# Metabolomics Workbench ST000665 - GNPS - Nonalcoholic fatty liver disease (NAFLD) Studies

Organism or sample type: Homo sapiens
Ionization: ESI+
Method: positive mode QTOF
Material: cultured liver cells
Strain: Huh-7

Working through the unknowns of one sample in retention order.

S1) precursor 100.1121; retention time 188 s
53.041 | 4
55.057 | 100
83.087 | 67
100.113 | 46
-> Ion formula probably C6H14N+. This scan alone may not settle the call.

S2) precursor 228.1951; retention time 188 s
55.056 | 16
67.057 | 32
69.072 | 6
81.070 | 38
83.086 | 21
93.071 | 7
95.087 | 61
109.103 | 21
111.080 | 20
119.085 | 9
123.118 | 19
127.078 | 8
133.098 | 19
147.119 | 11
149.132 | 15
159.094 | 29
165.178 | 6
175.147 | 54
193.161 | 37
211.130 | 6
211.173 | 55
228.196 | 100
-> Ion formula C13H26NO2+; adduct and structure open.

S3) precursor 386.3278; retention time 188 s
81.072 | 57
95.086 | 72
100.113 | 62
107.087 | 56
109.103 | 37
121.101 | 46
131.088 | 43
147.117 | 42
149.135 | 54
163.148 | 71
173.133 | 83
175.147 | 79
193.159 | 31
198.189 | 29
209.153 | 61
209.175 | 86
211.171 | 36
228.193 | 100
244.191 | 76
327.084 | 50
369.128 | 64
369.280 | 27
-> Low-mass fragments fit 173.133 C13H17+, 163.148 C12H19+, 147.117 C11H15+, 121.101 C9H13+, 107.087 C8H11+, 100.113 C6H14N+, 95.086 C7H11+. No confident formula. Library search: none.

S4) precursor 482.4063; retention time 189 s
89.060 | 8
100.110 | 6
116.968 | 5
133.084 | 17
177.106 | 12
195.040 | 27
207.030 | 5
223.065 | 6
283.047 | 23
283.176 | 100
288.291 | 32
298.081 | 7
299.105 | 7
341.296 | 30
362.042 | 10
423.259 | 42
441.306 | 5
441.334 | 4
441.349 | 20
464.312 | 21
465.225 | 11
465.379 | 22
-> Mass differences fit NH3 to 465.379. Low-mass fragments fit 89.060 C4H9O2+. No confident formula. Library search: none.

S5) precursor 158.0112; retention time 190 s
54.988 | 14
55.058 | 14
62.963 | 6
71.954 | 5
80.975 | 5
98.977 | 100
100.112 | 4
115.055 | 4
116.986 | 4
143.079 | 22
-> Likely inorganic or metal-containing ion.

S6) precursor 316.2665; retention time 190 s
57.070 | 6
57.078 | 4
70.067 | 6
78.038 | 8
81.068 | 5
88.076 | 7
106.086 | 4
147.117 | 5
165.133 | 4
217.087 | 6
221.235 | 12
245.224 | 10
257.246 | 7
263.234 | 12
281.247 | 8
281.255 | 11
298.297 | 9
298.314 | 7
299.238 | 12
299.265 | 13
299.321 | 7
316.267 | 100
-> Low-mass fragments fit 106.086 C4H12NO2+, 88.076 C4H10NO+, 57.070 C4H9+. No confident formula. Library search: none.

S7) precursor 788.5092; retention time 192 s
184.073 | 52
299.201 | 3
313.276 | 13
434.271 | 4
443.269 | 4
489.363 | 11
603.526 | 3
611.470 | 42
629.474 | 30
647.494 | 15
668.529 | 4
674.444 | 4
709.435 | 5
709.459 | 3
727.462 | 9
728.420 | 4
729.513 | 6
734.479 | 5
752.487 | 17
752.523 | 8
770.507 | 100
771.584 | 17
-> Mass differences fit 2 H2O to 752.487, C2H8NO4P to 647.494. No confident formula. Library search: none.

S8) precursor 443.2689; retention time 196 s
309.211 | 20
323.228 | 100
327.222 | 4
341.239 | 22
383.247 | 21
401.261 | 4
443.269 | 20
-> Mass differences fit C2H4O2 to 383.247. Candidate ion formulas, none certain: C20H45O6P2+ (score 0.14, explains 100%). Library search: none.

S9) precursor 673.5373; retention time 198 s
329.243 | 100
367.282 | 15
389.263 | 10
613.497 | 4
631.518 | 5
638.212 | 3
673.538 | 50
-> Candidate ion formulas, none certain: C37H73N2O8+ (score 0.12, explains 68%). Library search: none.

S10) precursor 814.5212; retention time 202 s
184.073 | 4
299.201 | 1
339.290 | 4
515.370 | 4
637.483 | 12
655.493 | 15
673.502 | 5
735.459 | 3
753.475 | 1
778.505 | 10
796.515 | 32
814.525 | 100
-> Mass differences fit H2O to 796.515, 2 H2O to 778.505, C2H8NO4P to 673.502. No confident formula. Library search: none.

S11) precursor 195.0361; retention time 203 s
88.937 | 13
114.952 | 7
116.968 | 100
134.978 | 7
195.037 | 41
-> Likely inorganic or metal-containing ion.

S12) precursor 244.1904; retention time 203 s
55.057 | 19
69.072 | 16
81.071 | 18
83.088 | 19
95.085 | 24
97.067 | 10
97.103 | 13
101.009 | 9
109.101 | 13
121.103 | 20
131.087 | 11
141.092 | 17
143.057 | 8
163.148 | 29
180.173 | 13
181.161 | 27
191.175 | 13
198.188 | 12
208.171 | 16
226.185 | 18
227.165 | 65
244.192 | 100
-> Ion formula C13H26NO3+; adduct and structure open. This ion alone may not settle the call.

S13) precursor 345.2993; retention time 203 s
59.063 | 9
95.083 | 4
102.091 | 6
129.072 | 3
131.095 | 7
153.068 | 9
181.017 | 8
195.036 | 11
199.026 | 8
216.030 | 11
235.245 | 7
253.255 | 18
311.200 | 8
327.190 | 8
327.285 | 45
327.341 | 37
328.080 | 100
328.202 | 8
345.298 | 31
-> Ion formula C20H41O4+; adduct and structure open. This scan alone may not settle the call.

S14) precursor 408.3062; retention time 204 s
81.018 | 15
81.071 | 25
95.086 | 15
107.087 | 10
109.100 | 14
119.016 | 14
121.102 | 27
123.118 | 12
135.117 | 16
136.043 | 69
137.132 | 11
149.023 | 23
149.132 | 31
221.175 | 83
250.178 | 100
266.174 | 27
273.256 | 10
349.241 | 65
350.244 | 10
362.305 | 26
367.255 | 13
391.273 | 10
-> Low-mass fragments fit 149.132 C11H17+, 135.117 C10H15+, 123.118 C9H15+, 121.102 C9H13+, 107.087 C8H11+, 95.086 C7H11+, 81.071 C6H9+. No confident formula. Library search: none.

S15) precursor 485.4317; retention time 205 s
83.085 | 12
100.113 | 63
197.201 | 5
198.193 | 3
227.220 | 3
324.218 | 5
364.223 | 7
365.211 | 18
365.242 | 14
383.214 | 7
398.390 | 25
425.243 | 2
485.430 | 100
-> Low-mass fragments fit 100.113 C6H14N+, 83.085 C6H11+. Candidate ion formulas, none certain: C28H57N2O4+ (score 0.41, explains 48%). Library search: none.

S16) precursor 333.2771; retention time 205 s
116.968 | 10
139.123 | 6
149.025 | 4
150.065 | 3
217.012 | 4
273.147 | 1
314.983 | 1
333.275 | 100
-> Ion formula probably C20H38NaO2+. This ion alone may not settle the call.

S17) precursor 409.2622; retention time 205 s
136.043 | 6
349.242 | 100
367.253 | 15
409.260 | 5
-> Mass differences fit C2H2O to 367.253, C2H4O2 to 349.242. No confident formula. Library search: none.

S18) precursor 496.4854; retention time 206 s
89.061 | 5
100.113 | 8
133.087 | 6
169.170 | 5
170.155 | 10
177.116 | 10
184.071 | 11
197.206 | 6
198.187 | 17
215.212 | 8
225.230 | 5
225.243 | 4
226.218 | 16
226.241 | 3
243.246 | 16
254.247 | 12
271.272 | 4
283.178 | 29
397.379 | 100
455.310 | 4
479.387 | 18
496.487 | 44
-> Low-mass fragments fit 170.155 C10H20NO+, 133.087 C6H13O3+, 100.113 C6H14N+, 89.061 C4H9O2+. No confident formula. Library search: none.

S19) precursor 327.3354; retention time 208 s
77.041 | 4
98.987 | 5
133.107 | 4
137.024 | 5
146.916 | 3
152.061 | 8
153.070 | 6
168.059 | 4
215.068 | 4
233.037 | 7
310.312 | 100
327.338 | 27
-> Ion C20H43N2O+, likely [M+H]+ of C20H42N2O; structure open. This scan alone may not settle the call.
Structure candidates for C20H42N2O [M+H]+, most likely first: NCCCCCCCCCCCCCCCCCCCC(N)=O (in silico) 12%; N-(2-aminoethyl)octadecanamide, CCCCCCCCCCCCCCCCCC(=O)NCCN 5%; other 83%
Assigned peaks: 327.338 C20H43N2O+ precursor; 310.312 C20H40NO+ (NH3 lost)

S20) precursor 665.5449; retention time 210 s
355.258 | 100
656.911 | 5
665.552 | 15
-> Candidate ion formulas, none certain: C39H73N2O6+ (score 0.11, explains 62%). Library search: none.

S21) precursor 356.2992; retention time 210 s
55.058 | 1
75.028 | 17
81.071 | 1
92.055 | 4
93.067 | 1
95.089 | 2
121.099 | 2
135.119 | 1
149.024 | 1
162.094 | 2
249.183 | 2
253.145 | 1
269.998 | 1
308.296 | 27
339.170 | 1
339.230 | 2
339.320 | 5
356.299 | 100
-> [M+H]+ of C21H41NOS; a weak lead is N-(2-methylsulfanylethyl)octadec-9-enamide, CCCCCCCCC=CCCCCCCCC(=O)NCCSC or something close to it. This scan alone may not settle the call.
Structure candidates for C21H41NOS [M+H]+, most likely first: N-(2-methylsulfanylethyl)octadec-9-enamide, CCCCCCCCC=CCCCCCCCC(=O)NCCSC 53%; other 47%
Assigned peaks: 356.299 C21H42NOS+ precursor; 308.296 C20H38NO+ (CH4S lost)

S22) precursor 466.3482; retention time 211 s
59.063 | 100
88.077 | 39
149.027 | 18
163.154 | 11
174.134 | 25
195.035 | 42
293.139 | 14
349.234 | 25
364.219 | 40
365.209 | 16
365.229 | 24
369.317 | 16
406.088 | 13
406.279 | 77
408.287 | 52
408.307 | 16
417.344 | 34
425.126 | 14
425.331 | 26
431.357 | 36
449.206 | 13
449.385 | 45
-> Low-mass fragments fit 174.134 C6H16N5O+, 88.077 C4H10NO+. No confident formula. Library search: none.
